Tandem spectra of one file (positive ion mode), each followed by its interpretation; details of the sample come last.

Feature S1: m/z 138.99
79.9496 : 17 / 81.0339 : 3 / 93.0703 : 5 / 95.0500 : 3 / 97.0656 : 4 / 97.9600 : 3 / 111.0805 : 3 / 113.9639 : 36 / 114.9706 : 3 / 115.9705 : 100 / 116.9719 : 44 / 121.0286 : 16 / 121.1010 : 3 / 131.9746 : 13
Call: Reads as inorganic or metal-containing ion. A better scan would help confirm this. Elutes at 0.3 min.

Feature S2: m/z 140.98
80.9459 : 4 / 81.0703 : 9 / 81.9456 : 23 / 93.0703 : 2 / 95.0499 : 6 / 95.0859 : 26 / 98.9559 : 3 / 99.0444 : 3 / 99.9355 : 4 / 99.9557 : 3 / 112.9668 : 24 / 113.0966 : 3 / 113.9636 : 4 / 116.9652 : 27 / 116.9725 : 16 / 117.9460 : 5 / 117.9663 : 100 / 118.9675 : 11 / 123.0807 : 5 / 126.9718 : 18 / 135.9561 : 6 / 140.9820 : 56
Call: Reads as inorganic or metal-containing ion. Elutes at 0.3 min.

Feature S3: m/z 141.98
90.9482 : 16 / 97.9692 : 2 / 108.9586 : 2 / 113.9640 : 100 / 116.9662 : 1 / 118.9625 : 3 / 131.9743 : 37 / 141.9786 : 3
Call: Reads as inorganic or metal-containing ion. Elutes at 0.3 min.

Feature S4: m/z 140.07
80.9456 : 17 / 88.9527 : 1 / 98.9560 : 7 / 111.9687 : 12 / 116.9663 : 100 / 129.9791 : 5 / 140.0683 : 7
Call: Reads as inorganic or metal-containing ion. Elutes at 0.3 min.

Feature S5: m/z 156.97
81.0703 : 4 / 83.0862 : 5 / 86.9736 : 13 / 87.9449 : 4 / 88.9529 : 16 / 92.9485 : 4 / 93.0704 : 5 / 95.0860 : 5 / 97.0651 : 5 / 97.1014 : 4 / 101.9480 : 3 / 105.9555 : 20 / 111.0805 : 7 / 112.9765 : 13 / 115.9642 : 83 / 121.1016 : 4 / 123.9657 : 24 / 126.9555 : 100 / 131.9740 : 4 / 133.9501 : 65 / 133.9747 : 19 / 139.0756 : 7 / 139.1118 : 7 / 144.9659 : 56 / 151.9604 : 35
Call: Reads as inorganic or metal-containing ion. Elutes at 0.2 min.

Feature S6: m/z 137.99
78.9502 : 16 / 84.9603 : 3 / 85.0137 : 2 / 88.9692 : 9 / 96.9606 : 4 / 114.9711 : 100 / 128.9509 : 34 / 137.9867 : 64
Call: Reads as inorganic or metal-containing ion. Elutes at 0.3 min.

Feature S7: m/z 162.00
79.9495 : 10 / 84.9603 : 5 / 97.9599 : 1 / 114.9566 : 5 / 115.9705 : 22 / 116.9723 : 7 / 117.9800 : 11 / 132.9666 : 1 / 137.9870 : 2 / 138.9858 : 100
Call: Reads as inorganic or metal-containing ion. Elutes at 0.2 min.

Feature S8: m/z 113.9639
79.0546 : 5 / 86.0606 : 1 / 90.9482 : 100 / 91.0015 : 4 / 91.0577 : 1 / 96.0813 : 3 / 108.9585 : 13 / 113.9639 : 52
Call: Reads as inorganic or metal-containing ion. A better scan would help confirm this. Elutes at 0.2 min.

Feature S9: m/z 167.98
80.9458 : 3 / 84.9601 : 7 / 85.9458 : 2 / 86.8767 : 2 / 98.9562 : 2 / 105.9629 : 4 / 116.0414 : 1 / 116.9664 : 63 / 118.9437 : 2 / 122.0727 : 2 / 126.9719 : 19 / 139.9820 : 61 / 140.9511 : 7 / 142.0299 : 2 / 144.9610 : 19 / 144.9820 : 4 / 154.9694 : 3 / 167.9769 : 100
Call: Reads as inorganic or metal-containing ion. Elutes at 0.3 min.

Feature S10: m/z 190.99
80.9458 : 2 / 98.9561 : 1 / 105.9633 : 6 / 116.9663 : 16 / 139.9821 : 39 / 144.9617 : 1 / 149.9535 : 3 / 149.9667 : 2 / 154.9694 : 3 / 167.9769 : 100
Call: Reads as inorganic or metal-containing ion. Elutes at 0.2 min.

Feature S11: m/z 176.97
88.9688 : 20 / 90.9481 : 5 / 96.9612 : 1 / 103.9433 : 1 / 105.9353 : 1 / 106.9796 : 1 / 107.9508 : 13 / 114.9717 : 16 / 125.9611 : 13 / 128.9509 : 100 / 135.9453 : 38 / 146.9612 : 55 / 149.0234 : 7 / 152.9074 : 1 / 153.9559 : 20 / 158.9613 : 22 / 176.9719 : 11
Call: Reads as inorganic or metal-containing ion. Elutes at 0.3 min.

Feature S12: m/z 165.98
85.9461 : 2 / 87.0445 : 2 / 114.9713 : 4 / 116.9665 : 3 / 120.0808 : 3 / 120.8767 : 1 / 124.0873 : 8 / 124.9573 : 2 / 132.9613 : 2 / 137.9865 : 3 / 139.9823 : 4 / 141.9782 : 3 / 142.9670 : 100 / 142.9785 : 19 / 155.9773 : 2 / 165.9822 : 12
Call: Reads as inorganic or metal-containing ion. Elutes at 0.3 min.

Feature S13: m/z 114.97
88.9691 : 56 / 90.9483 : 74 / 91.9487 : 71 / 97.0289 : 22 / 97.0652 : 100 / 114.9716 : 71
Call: Reads as inorganic or metal-containing ion. Elutes at 0.3 min.

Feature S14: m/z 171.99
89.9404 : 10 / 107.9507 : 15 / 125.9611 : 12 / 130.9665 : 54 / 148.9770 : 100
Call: Reads as inorganic or metal-containing ion. Elutes at 0.3 min.

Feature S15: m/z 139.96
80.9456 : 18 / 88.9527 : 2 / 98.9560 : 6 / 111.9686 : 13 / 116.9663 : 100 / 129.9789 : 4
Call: Reads as inorganic or metal-containing ion. Elutes at 0.3 min.

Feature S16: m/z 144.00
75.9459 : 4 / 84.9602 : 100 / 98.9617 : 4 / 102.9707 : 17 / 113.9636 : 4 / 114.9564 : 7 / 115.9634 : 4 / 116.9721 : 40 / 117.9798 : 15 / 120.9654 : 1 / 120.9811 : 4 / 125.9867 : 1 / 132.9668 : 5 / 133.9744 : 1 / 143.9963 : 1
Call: Reads as inorganic or metal-containing ion. Elutes at 0.2 min.

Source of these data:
Organism: Homo sapiens
Instrument: Q Exactive
This injection: material: feces; method: Q Exactive
Data set: AMG SeedGrant
